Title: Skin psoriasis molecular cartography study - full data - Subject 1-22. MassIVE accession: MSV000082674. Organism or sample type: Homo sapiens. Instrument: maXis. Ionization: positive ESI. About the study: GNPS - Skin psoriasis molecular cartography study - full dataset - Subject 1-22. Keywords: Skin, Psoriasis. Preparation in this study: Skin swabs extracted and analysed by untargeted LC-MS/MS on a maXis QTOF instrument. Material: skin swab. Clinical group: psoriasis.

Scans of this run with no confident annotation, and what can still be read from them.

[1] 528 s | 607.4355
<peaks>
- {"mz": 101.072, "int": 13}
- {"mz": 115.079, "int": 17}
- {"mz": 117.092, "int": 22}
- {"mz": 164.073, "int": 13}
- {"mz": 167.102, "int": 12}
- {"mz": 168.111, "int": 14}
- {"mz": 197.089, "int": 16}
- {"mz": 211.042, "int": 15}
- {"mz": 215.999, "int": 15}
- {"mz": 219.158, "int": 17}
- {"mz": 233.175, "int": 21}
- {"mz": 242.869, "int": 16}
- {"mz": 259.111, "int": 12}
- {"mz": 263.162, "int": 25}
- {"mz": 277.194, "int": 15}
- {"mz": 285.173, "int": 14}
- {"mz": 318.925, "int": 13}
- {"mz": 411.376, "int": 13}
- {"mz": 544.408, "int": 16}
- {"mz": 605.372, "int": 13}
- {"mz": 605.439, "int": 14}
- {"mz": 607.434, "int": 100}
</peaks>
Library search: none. No confident formula. Small ions: 117.092 C6H13O2+, 101.072 C4H9N2O+.

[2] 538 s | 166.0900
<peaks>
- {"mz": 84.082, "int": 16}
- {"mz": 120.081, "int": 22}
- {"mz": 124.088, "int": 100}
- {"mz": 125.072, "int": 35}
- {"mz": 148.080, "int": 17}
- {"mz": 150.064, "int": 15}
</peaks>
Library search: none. No confident formula. Mass differences fit H2O to 148.080.

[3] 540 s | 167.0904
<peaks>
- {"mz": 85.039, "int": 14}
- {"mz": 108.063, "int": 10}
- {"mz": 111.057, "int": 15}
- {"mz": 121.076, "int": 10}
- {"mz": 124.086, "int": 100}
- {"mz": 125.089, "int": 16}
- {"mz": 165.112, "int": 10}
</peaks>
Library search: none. No confident formula. Small ions: 121.076 C7H9N2+, 85.039 C3H5N2O+.

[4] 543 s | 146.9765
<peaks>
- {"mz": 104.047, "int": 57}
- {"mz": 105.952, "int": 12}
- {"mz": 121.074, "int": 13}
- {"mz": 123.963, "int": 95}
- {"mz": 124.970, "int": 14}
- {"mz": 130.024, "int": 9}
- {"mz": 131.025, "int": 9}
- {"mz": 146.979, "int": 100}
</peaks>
Reads as inorganic or metal-containing ion. This scan alone may not settle the call.

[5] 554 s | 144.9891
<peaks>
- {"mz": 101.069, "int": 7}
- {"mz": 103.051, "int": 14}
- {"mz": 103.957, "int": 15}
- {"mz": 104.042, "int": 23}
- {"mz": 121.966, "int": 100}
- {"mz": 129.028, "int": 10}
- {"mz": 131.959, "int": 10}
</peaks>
Reads as inorganic or metal-containing ion.

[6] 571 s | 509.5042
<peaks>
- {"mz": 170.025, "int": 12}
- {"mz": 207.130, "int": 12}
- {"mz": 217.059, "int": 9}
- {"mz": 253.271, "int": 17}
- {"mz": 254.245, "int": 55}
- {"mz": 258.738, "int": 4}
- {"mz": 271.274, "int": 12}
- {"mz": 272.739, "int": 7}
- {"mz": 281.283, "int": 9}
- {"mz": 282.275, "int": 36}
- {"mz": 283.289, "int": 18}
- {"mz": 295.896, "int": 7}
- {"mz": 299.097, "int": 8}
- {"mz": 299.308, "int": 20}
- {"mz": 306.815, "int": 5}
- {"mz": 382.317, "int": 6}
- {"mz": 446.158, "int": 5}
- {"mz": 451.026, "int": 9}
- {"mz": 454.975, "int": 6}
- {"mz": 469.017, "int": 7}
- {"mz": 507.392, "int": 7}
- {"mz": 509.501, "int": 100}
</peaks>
Composition C32H65N2O2+; not identified further. This scan alone may not settle the call.

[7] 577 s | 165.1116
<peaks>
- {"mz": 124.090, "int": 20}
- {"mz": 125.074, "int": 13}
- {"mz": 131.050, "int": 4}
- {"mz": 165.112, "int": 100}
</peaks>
Ion formula probably C6H14N4Na+. This scan alone may not settle the call.

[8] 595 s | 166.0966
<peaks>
- {"mz": 107.969, "int": 4}
- {"mz": 124.086, "int": 20} C6H10N3+ (loss of C2H2O)
- {"mz": 125.093, "int": 2}
- {"mz": 151.012, "int": 5}
- {"mz": 166.097, "int": 100} C8H12N3O+ (precursor)
</peaks>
Ion formula probably C8H12N3O+.
